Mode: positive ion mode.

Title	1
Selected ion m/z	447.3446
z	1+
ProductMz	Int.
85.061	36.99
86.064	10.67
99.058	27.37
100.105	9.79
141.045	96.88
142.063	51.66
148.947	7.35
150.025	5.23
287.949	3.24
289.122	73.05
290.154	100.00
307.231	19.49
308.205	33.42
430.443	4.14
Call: Ion formula probably C28H47O4+. A better scan would help confirm this. Much of the strong signal is not assigned to this ion. RT = 28.3 min

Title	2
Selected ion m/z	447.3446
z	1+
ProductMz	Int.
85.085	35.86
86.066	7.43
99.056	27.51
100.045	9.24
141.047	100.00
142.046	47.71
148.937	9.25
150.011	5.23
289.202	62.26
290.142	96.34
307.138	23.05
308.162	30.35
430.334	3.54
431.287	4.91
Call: Ion formula probably C28H47O4+. A better scan would help confirm this. Much of the strong signal is not assigned to this ion. RT = 29.3 min

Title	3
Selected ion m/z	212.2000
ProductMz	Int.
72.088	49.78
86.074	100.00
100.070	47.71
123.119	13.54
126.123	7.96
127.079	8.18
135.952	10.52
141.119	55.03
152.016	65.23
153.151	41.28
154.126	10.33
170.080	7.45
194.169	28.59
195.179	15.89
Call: Ion formula probably C13H26NO+. Much of the strong signal is not assigned to this ion. RT = 27.8 min

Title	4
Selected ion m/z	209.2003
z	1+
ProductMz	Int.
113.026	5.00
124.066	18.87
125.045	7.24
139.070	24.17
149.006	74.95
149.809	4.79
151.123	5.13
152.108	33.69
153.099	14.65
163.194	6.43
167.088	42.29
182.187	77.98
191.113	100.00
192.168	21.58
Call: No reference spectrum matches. No confident formula. Small ions: 151.123 C9H15N2+. RT = 27.6 min

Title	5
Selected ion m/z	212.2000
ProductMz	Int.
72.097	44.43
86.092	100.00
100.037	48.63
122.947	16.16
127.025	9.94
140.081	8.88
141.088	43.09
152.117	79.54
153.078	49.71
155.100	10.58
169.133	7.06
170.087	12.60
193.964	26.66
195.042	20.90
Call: Ion formula probably C13H26NO+. A better scan would help confirm this. Much of the strong signal is not assigned to this ion. RT = 29.3 min

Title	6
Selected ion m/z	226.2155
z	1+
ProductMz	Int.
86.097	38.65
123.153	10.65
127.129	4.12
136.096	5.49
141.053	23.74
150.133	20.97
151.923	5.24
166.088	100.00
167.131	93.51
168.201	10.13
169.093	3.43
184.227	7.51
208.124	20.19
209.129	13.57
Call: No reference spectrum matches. No confident formula. Small ions: 86.097 C5H12N+. Often a marker: 86.097 (leucine or isoleucine immonium); isomers are possible. RT = 29.3 min

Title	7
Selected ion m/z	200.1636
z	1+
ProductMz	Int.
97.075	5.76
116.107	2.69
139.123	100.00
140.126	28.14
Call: Ion formula probably C11H22NO2+. The call may need more than this one scan. RT = 28.9 min

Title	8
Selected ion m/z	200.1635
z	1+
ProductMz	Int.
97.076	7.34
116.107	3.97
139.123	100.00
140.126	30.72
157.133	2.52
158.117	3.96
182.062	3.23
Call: Ion formula probably C11H22NO2+. The call may need more than this one scan. RT = 28.6 min

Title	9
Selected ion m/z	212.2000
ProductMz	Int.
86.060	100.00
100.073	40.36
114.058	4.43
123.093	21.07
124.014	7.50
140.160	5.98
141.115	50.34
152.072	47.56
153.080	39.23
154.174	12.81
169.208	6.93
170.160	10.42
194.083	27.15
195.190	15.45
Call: Ion C13H26NO+, likely [M+H]+ of C13H25NO; structure open. Much of the strong signal is not assigned to this ion. RT = 27.9 min

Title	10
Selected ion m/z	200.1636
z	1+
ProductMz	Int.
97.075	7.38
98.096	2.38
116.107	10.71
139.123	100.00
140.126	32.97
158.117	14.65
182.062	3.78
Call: Ion formula probably C11H22NO2+. The call may need more than this one scan. RT = 28.2 min

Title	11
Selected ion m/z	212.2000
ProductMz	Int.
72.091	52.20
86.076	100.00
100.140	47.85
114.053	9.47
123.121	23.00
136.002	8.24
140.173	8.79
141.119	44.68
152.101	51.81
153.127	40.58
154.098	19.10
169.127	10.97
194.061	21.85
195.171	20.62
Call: Ion formula probably C13H26NO+. Much of the strong signal is not assigned to this ion. RT = 27.6 min

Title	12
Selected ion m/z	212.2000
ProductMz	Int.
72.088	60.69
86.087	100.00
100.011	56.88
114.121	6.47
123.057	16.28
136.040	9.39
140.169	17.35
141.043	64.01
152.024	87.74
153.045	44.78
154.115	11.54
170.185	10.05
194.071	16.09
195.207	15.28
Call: Ion formula probably C13H26NO+. A better scan would help confirm this. Much of the strong signal is not assigned to this ion. RT = 28.1 min

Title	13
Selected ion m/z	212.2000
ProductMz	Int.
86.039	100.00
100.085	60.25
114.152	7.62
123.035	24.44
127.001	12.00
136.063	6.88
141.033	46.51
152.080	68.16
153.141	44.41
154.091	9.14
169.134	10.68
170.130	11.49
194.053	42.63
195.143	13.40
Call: Ion formula probably C13H26NO+. Much of the strong signal is not assigned to this ion. RT = 28.4 min

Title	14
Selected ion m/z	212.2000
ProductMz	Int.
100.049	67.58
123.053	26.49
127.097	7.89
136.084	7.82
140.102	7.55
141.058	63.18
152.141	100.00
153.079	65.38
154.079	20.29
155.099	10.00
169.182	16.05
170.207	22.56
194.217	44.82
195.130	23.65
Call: Ion formula probably C13H26NO+. Much of the strong signal is not assigned to this ion. RT = 28.6 min

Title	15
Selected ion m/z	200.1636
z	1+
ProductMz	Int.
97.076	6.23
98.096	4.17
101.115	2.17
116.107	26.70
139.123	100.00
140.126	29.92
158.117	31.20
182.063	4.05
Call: Ion formula probably C11H22NO2+. The call may need more than this one scan. RT = 27.7 min

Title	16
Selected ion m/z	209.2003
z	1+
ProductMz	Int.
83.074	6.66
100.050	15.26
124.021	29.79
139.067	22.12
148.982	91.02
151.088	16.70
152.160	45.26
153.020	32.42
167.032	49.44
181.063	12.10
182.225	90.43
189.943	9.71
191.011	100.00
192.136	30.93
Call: Likely siloxane background ion. A better scan would help confirm this. RT = 28.4 min

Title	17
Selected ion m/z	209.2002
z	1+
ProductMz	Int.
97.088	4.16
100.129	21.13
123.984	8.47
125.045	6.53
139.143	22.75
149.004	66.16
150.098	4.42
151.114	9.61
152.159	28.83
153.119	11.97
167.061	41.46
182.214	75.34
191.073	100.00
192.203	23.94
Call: Likely siloxane background ion. A better scan would help confirm this. RT = 28.5 min

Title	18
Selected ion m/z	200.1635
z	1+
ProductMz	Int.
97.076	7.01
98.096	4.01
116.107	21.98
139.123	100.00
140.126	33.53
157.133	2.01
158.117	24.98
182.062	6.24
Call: Ion formula probably C11H22NO2+. The call may need more than this one scan. RT = 27.4 min

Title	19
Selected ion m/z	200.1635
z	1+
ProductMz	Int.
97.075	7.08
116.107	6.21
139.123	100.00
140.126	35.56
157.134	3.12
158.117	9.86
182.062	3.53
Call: Ion formula probably C11H22NO2+. The call may need more than this one scan. RT = 28.5 min

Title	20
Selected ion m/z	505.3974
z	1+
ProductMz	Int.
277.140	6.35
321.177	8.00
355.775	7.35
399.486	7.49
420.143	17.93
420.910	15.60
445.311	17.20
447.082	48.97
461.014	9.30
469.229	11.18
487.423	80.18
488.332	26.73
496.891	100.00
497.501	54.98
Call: Ion formula probably C30H53N2O4+. A better scan would help confirm this. Much of the strong signal is not assigned to this ion. RT = 29.2 min

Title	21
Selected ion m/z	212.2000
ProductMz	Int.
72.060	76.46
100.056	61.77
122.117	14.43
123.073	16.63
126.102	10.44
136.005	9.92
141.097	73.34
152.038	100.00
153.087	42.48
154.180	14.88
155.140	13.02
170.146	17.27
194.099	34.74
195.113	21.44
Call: Ion formula probably C13H26NO+. Much of the strong signal is not assigned to this ion. RT = 28.7 min

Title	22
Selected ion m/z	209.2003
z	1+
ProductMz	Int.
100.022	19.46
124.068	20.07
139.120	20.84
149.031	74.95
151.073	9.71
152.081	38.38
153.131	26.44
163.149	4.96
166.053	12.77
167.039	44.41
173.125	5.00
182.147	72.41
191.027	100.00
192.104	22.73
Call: Likely siloxane background ion. A better scan would help confirm this. RT = 28.7 min

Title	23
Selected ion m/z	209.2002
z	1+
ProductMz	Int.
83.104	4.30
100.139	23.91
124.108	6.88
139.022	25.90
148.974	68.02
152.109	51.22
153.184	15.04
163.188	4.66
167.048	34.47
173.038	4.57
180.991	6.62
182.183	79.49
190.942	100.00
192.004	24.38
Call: Ion formula probably C13H25N2+. A better scan would help confirm this. Much of the strong signal is not assigned to this ion. RT = 29.0 min

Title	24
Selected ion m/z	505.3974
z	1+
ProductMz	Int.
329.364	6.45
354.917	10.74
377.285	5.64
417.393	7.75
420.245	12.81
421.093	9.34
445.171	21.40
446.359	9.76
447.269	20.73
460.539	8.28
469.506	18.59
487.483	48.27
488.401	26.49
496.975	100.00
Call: Ion formula probably C30H53N2O4+. A better scan would help confirm this. Much of the strong signal is not assigned to this ion. RT = 29.3 min

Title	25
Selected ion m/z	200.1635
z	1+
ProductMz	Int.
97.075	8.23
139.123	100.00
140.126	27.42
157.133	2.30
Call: Ion formula probably C11H22NO2+. A better scan would help confirm this. RT = 29.2 min

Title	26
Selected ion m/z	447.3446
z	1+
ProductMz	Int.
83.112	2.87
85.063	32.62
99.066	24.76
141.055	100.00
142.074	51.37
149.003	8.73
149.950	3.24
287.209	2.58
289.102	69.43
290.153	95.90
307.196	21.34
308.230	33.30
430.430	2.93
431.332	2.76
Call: Ion formula probably C28H47O4+. A better scan would help confirm this. RT = 28.4 min

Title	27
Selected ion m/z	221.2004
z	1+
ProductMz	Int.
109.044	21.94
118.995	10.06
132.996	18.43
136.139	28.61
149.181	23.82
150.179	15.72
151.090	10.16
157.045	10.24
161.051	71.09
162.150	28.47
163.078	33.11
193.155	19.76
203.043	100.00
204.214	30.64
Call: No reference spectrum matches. No confident formula. Small ions: 162.150 C8H20NO2+. RT = 28.0 min

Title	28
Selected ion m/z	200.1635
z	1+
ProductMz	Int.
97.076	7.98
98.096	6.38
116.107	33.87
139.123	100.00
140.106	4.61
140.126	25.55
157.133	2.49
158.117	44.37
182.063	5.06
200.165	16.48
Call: Ion formula probably C11H22NO2+. The call may need more than this one scan. RT = 28.0 min

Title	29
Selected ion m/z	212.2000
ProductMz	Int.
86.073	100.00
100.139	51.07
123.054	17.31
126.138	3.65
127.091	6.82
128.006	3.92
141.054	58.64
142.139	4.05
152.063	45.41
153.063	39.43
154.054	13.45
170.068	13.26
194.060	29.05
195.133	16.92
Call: Ion formula probably C13H26NO+. Much of the strong signal is not assigned to this ion. RT = 27.3 min

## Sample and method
Acquired on: LTQ Velos ETD
Study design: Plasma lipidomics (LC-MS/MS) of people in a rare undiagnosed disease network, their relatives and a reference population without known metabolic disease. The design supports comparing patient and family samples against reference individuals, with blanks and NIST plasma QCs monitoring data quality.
Method: LC-MS/MS lipidomics positive mode
Run type: blank
Study: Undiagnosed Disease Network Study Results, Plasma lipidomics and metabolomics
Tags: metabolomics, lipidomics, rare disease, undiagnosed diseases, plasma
